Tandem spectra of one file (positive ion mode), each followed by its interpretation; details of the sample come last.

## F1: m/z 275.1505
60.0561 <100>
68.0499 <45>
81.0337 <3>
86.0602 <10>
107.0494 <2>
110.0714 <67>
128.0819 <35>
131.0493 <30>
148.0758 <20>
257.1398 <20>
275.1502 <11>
Best ion formula, uncertain: C14H19N4O2+. RT = 184 s.
Annotated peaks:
  68.0499 C4H6N+
  86.0602 C4H8NO+
  110.0714 C5H8N3+
  128.0819 C5H10N3O+
  131.0493 C9H7O+
  148.0758 C9H10NO+
  257.1398 C14H17N4O+
  275.1502 precursor

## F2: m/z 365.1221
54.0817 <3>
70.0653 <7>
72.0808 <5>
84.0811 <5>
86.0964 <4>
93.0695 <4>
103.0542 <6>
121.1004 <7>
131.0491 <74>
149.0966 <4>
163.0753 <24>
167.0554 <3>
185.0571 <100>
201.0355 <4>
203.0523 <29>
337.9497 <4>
Small ions: 103.0542 C8H7+, 84.0811 C5H10N+, 72.0808 C4H10N+, 70.0653 C4H8N+. Ranked ion formulas (unconfirmed): C12H22N4O7P+ (75% of fragment height). RT = 142 s

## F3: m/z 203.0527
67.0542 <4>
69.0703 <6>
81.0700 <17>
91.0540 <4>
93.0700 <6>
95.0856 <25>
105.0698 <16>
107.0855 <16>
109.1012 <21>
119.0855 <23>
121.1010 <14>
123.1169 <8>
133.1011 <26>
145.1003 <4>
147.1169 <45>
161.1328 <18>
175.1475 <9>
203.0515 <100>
Best ion formula, uncertain: C6H12NaO6+. The call may need more than this one scan. RT = 246 s

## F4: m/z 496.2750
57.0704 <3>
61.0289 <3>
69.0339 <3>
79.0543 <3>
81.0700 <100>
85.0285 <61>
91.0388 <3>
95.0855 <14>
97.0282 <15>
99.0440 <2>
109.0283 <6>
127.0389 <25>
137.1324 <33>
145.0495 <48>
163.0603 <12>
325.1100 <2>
[M+NH4]+ of C22H38O11; a weak lead is Jasminoside N, CC(C)=CCCC(C)=CCOC1OC(COC2OC(CO)C(O)C(O)C2O)C(O)C(O)C1O or something close to it. Likely class: Prenol lipids. RT = 223 s.
Structure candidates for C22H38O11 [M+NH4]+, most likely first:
  12% Jasminoside N, CC(C)=CCCC(C)=CCOC1OC(COC2OC(CO)C(O)C(O)C2O)C(O)C(O)C1O
  9% C=CC(C)(CCC=C(C)C)OC1OC(CO)C(OC2OC(CO)C(O)C(O)C2O)C(O)C1O
  6% CC(C)=CCCC(C)=CCOC1OC(CO)C(OC2OC(CO)C(O)C(O)C2O)C(O)C1O
  3% C=CC(C)(CCC=C(C)C)OC1OC(COC2OC(CO)C(O)C(O)C2O)C(O)C(O)C1O (in silico)
  70% not listed
Annotated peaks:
  81.0700 C6H9+
  85.0285 C4H5O2+
  95.0855 C7H11+
  97.0282 C5H5O2+
  109.0283 C6H5O2+
  127.0389 C6H7O3+
  137.1324 C10H17+
  145.0495 C6H9O4+
  163.0603 C6H11O5+

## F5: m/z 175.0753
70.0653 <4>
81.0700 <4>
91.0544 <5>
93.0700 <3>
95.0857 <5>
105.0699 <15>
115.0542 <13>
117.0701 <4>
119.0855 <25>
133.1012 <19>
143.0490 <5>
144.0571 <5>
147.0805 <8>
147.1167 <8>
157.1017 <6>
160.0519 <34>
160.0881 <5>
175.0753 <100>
Mass differences fit CO to 147.0805, CH4O to 143.0490, C2H4O2 to 115.0542. Small ions: 119.0855 C9H11+, 117.0701 C9H9+, 115.0542 C9H7+, 105.0699 C8H9+, 95.0857 C7H11+, 93.0700 C7H9+, 91.0544 C7H7+, 81.0700 C6H9+, 70.0653 C4H8N+. Commonly read as 91.0544 (benzyl or tropylium), though other structures fit. RT = 237 s

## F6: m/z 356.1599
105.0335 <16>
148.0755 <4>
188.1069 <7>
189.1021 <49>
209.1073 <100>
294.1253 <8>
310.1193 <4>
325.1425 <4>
Ranked ion formulas (unconfirmed): C19H22N3O4+ (100% of fragment height). RT = 227 s

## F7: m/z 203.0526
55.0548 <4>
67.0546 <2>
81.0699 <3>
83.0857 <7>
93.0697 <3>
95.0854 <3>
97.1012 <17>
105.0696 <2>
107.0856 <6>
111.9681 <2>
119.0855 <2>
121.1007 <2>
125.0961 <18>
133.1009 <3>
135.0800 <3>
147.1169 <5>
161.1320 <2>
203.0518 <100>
Best ion formula, uncertain: C6H12NaO6+. The call may need more than this one scan. RT = 338 s

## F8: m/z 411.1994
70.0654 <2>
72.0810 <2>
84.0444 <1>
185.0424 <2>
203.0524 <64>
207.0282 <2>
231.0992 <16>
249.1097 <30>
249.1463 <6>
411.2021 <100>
Ranked ion formulas (unconfirmed): C19H32NaO8+ (76% of fragment height). RT = 139 s

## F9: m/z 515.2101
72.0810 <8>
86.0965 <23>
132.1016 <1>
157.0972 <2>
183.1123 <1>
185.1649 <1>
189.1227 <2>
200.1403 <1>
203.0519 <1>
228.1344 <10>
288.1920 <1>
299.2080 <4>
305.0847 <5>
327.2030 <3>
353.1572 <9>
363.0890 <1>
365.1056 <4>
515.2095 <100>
Mass differences fit C6H10O5 to 353.1572. Small ions: 157.0972 C7H13N2O2+, 86.0965 C5H12N+, 72.0810 C4H10N+. Commonly read as 86.0965 (leucine or isoleucine immonium), though other structures fit. RT = 191 s

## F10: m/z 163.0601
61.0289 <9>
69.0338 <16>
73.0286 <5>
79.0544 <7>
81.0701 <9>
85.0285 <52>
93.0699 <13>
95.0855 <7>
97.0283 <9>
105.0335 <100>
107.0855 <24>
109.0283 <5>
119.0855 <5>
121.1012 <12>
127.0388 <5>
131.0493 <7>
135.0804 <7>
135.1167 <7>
Best ion formula, uncertain: C6H11O5+. Much of the strong signal is not assigned to this ion. RT = 250 s

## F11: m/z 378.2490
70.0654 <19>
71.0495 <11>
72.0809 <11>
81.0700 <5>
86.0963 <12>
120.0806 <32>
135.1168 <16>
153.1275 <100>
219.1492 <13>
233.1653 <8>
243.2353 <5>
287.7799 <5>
Best ion formula, uncertain: C18H36NO7+. Another ion of the same compound would help confirm this. RT = 189 s.
Annotated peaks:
  71.0495 C4H7O+
  81.0700 C6H9+
  135.1168 C10H15+
  153.1275 C10H17O+

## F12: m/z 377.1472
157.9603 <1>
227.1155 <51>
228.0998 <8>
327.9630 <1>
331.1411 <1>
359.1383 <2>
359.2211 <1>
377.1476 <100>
Best ion formula, uncertain: C20H22N2NaO4+. RT = 239 s.
Annotated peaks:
  227.1155 C12H16N2NaO+
  228.0998 C12H15NNaO2+
  377.1476 precursor

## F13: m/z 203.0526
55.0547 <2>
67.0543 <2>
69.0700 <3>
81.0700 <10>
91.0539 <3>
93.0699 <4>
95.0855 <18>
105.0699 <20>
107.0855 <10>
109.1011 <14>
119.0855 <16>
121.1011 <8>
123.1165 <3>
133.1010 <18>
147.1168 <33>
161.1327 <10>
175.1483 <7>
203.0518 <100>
Best ion formula, uncertain: C6H12NaO6+. The call may need more than this one scan. RT = 292 s

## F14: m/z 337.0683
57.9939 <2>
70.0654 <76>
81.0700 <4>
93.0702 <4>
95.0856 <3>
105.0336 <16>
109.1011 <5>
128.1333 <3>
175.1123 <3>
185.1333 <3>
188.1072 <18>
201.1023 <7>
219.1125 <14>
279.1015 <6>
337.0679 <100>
Small ions: 109.1011 C8H13+, 93.0702 C7H9+, 70.0654 C4H8N+. Commonly read as 70.0654 (proline immonium), though other structures fit. Ranked ion formulas (unconfirmed): C15H17N2O3S2+ (77% of fragment height). RT = 232 s

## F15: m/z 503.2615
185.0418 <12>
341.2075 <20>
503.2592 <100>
Best ion formula, uncertain: C26H40NaO8+. This scan alone may not settle the call. RT = 284 s

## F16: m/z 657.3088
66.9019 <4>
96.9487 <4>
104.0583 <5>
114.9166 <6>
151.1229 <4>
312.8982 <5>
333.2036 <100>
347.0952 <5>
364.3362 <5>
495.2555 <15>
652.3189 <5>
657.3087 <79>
Mass differences fit C6H10O5 to 495.2555, C12H20O10 to 333.2036. Ranked ion formulas (unconfirmed): C35H44F3N4O3S+ (68% of fragment height). RT = 242 s

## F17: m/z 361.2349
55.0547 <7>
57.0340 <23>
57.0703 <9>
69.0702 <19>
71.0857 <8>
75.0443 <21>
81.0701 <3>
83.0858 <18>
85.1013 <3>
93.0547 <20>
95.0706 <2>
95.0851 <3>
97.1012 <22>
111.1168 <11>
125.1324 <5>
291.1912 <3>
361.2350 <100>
Best ion formula, uncertain: C20H34NaO4+. Another ion of the same compound would help confirm this. RT = 303 s.
Annotated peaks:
  55.0547 C4H7+
  57.0340 C3H5O+
  57.0703 C4H9+
  69.0702 C5H9+
  71.0857 C5H11+
  75.0443 C3H7O2+
  81.0701 C6H9+
  83.0858 C6H11+
  85.1013 C6H13+
  93.0547 C3H9O3+
  95.0851 C7H11+
  97.1012 C7H13+
  111.1168 C8H15+
  125.1324 C9H17+
  361.2350 precursor

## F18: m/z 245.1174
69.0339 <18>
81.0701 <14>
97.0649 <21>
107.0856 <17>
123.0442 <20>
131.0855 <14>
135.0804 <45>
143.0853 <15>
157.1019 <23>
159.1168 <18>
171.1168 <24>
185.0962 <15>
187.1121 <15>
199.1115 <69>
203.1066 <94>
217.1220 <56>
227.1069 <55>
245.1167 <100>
Mass differences fit H2O to 227.1069, CO to 217.1220, C2H2O to 203.1066, CH2O2 to 199.1115. Small ions: 171.1168 C13H15+, 159.1168 C12H15+, 143.0853 C11H11+, 135.0804 C9H11O+, 131.0855 C10H11+, 123.0442 C7H7O2+, 107.0856 C8H11+, 97.0649 C6H9O+, 81.0701 C6H9+, 69.0339 C4H5O+. RT = 190 s

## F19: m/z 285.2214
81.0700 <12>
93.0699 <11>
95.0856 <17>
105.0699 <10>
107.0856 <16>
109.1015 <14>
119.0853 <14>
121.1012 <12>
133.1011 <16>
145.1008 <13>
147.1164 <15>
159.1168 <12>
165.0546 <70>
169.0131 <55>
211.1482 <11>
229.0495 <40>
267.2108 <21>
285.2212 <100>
Ion formula C20H29O+; adduct and structure open. RT = 291 s.
Structure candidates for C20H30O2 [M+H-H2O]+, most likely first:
  7% CC(C)C1=C2C3CC4OC(C=C4CO)C3(C)CCC2(C)CC1
  5% CC1=CCC2C3C(C(C)C)=CC(O)C3(C)CCC2(C)CC1=O
  88% not listed
Annotated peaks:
  81.0700 C6H9+
  93.0699 C7H9+
  95.0856 C7H11+
  105.0699 C8H9+
  107.0856 C8H11+
  109.1015 C8H13+
  119.0853 C9H11+
  121.1012 C9H13+
  133.1011 C10H13+
  145.1008 C11H13+
  147.1164 C11H15+
  159.1168 C12H15+
  211.1482 C16H19+
  267.2108 C20H27+
  285.2212 precursor

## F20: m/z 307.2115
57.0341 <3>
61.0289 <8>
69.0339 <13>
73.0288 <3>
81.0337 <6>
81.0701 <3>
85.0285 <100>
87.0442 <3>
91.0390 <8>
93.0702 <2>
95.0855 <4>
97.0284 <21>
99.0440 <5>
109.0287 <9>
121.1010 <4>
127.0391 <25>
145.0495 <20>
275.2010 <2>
[M+H]+ of C15H30O6; a weak lead is CCCCCCCCCOC1OC(CO)C(O)C(O)C1O or something close to it. Likely class: Fatty Acyls. RT = 251 s.
Structure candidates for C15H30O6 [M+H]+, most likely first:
  69% CCCCCCCCCOC1OC(CO)C(O)C(O)C1O
  31% not listed
Annotated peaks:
  61.0289 C2H5O2+
  69.0339 C4H5O+
  81.0337 C5H5O+
  85.0285 C4H5O2+
  91.0390 C3H7O3+
  95.0855 C7H11+
  97.0284 C5H5O2+
  99.0440 C5H7O2+
  109.0287 C6H5O2+
  121.1010 C9H13+
  127.0391 C6H7O3+
  145.0495 C6H9O4+

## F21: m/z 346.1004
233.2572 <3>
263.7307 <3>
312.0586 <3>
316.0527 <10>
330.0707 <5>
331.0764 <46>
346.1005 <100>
Ion formula C18H17O7+; adduct and structure open. What was isolated is the M+1 isotope of that ion. RT = 324 s

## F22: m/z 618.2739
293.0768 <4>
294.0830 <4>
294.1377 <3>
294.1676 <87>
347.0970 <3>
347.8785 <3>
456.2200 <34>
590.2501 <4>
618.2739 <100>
Mass differences fit C6H10O5 to 456.2200, C12H20O10 to 294.1676. RT = 182 s

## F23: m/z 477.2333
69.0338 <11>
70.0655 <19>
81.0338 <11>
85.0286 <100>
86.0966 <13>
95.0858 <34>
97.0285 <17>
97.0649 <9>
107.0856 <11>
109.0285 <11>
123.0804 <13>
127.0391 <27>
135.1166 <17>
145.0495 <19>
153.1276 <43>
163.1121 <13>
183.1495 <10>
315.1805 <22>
Mass differences fit C6H10O5 to 315.1805, C12H20O10 to 153.1276. Small ions: 163.1121 C11H15O+, 153.1276 C10H17O+, 145.0495 C6H9O4+, 135.1166 C10H15+, 127.0391 C6H7O3+, 123.0804 C8H11O+, 109.0285 C6H5O2+, 107.0856 C8H11+, 97.0649 C6H9O+, 97.0285 C5H5O2+, 95.0858 C7H11+, 86.0966 C5H12N+, 85.0286 C4H5O2+, 81.0338 C5H5O+, 70.0655 C4H8N+, 69.0338 C4H5O+. Commonly read as 70.0655 (proline immonium), though other structures fit. RT = 169 s

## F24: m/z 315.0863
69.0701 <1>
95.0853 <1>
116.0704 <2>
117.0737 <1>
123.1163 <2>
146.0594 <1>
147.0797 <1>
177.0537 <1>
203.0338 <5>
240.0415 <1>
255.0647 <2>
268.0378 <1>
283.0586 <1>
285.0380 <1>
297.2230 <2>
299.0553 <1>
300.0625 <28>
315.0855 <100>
Ion C17H15O6+, likely [M+H]+ of C17H14O6; structure open. RT = 233 s.
Annotated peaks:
  203.0338 C11H7O4+
  255.0647 C15H11O4+
  300.0625 C16H12O6+•
  315.0855 precursor

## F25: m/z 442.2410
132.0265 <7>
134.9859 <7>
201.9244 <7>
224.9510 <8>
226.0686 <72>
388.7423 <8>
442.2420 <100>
Ranked ion formulas (unconfirmed): C20H37NNaO8+ (63% of fragment height). RT = 286 s

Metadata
Source given for the study: environmental samples
Acquired on: Q Exactive
Method: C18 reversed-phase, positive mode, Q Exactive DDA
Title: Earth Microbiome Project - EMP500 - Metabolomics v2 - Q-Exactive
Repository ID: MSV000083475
